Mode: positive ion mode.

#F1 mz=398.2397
398.239 <3%> <C17H36NO9+ precursor>, 381.211 <1%>
363.182 <1%>, 363.144 <2%>
251.150 <2%>, 247.154 <2%>
189.112 <5%> <C9H17O4+>, 175.133 <1%>
175.097 <3%>, 169.123 <2%>
141.091 <3%>, 135.065 <1%>
133.086 <1%>, 131.070 <100%> <C6H11O3+>
117.091 <6%> <C6H13O2+>, 117.055 <27%> <C5H9O3+>
115.076 <4%>, 103.076 <12%> <C5H11O2+>
101.060 <2%>, 89.060 <2%>
87.044 <7%> <C4H7O2+>, 85.065 <2%>
-> Ion C17H36NO9+, likely [M+NH4]+ of C17H32O9; structure open. Likely class: Carboxylic acids and derivatives. RT 357 s.

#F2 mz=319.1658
301.182 <15%>, 301.151 <19%>
291.171 <12%> <C16H23N2O3+ loss of CO>, 283.169 <19%>
273.161 <38%> <C16H21N2O2+ loss of CH2O2>, 259.143 <9%>
255.139 <8%>, 231.150 <26%> <C14H19N2O+ loss of C3H4O3>
217.123 <16%> <C14H17O2+ loss of C3H6N2O2>, 194.082 <15%> <C10H12NO3+ loss of C7H11NO>
168.102 <14%> <C9H14NO2+ loss of C8H9NO2>, 166.087 <100%> <C9H12NO2+ loss of C8H11NO2>
150.092 <15%> <C9H12NO+ loss of C8H11NO3>, 148.076 <64%> <C9H10NO+ loss of C8H13NO3>
145.101 <7%> <C11H13+ loss of C6H10N2O4>, 138.092 <15%> <C8H12NO+ loss of C9H11NO3>
136.076 <14%> <C8H10NO+ loss of C9H13NO3>, 124.076 <8%> <C7H10NO+ loss of C10H13NO3>
108.081 <11%> <C7H10N+>, 95.086 <14%> <C7H11+>
93.070 <7%> <C7H9+>, 81.070 <11%> <C6H9+>
-> Ion C17H23N2O4+, likely [M+H]+ of C17H22N2O4; structure open. RT 350 s.

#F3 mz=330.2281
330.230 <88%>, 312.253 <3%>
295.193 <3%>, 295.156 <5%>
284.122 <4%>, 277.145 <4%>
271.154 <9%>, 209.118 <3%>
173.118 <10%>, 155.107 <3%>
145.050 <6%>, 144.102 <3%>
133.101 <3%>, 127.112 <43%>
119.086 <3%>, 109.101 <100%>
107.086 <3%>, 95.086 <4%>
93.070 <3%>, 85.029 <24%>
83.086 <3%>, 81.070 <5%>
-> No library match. Candidate ion formulas, none certain: C17H32NO5+ (score 0.77, explains 83%). If C17H32NO5+: peaks explained: 271.154 C14H23O5+, 173.118 C9H17O3+, 145.050 C6H9O4+, 127.112 C8H15O+, 109.101 C8H13+, 95.086 C7H11+, 85.029 C4H5O2+, 81.070 C6H9+. RT 354 s.

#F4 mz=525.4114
525.411 <50%> <C26H57N2O8+ precursor>, 392.301 <10%> <C20H42NO6+ loss of C6H15NO2>
334.259 <60%> <C17H36NO5+ loss of C9H21NO3>, 316.249 <1%>
276.217 <82%> <C14H30NO4+>, 258.207 <5%> <C14H28NO3+>
218.175 <100%> <C11H24NO3+>, 200.165 <6%> <C11H22NO2+>
160.133 <26%> <C8H18NO2+>, 144.138 <2%>
142.123 <46%> <C8H16NO+>, 126.128 <2%>
124.112 <6%> <C8H14N+>, 102.091 <5%> <C5H12NO+>
100.076 <2%>, 98.097 <4%> <C6H12N+>
86.097 <2%>, 84.081 <14%> <C5H10N+>
82.065 <1%>, 81.070 <1%>
-> Ion C26H57N2O8+, likely [M+H]+ of C26H56N2O8; structure open. Likely class: Organooxygen compounds. RT 330 s.
Chance of each structure for C26H56N2O8 [M+H]+: CC(O)COC(C)CN(CCN(CC(C)OCC(C)O)CC(C)OCC(C)O)CC(C)OCC(C)O: 0.48; CC(CO)OCC(C)N(CCN(CC(C)OC(C)CO)C(C)COC(C)CO)CC(C)OC(C)CO: 0.04; none of these: 0.48

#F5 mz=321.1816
303.161 <9%>, 289.155 <6%> <C16H21N2O3+ loss of CH4O>
285.185 <5%>, 285.149 <6%>
275.166 <5%>, 257.154 <7%>
243.139 <5%> <C16H19O2+ loss of CH6N2O2>, 231.066 <5%>
196.097 <29%> <C10H14NO3+ loss of C7H11NO>, 184.097 <5%> <C9H14NO3+ loss of C8H11NO>
164.071 <100%> <C9H10NO2+ loss of C8H15NO2>, 152.071 <17%> <C8H10NO2+ loss of C9H15NO2>
138.092 <24%> <C8H12NO+ loss of C9H13NO3>, 136.076 <11%> <C8H10NO+ loss of C9H15NO3>
124.076 <5%> <C7H10NO+ loss of C10H15NO3>, 119.086 <5%> <C9H11+>
109.101 <4%> <C8H13+>, 107.086 <5%> <C8H11+>
99.044 <6%> <C5H7O2+>, 95.086 <5%> <C7H11+>
93.070 <5%> <C7H9+>, 81.070 <6%> <C6H9+>
-> Best ion formula, uncertain: C17H25N2O4+. RT 354 s.

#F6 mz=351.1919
319.165 <5%> <C17H23N2O4+ loss of CH4O>, 301.155 <5%> <C17H21N2O3+ loss of CH6O2>
291.171 <15%> <C16H23N2O3+ loss of C2H4O2>, 273.160 <24%> <C16H21N2O2+ loss of C2H6O3>
259.144 <2%>, 231.150 <17%> <C14H19N2O+ loss of C4H8O4>
226.108 <2%>, 208.097 <2%>
194.081 <11%> <C10H12NO3+ loss of C8H15NO2>, 166.086 <100%> <C9H12NO2+ loss of C9H15NO3>
154.086 <2%>, 152.071 <3%>
149.084 <2%>, 148.076 <49%> <C9H10NO+>
138.091 <11%> <C8H12NO+>, 136.076 <8%> <C8H10NO+>
135.068 <2%>, 134.060 <2%>
124.076 <2%>, 106.065 <3%>
95.086 <5%> <C7H11+>, 94.065 <2%>
-> Best ion formula, uncertain: C18H27N2O5+. RT 344 s.

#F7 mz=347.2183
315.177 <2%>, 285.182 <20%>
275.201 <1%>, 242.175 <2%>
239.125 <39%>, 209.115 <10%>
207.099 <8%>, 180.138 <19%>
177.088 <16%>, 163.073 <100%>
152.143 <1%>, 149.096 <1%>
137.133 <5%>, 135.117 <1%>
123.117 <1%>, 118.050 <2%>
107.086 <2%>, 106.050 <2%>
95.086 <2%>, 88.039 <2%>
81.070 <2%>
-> Composition C16H31N2O6+; not identified further. A better scan would help confirm this. RT 345 s.

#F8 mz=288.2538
288.253 <100%> <C16H34NO3+ precursor>, 271.154 <3%>
270.243 <38%> <C16H32NO2+ loss of H2O>, 270.186 <3%>
270.114 <4%>, 253.144 <6%>
235.133 <5%>, 229.144 <3%>
217.123 <4%>, 207.138 <5%>
193.122 <3%>, 183.102 <3%>
147.117 <3%> <C11H15+ loss of C5H19NO3>, 133.101 <3%>
107.086 <3%> <C8H11+ loss of C8H23NO3>, 104.071 <15%> <C4H10NO2+ loss of C12H24O>
95.086 <3%> <C7H11+ loss of C9H23NO3>, 94.032 <4%>
86.097 <10%> <C5H12N+>, 85.029 <20%> <C4H5O2+>
83.086 <3%> <C6H11+>, 77.006 <5%>
-> Best ion formula, uncertain: C16H34NO3+. A better scan would help confirm this. RT 357 s.

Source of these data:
Source given for the study: environmental samples
Acquired on: Q Exactive
Run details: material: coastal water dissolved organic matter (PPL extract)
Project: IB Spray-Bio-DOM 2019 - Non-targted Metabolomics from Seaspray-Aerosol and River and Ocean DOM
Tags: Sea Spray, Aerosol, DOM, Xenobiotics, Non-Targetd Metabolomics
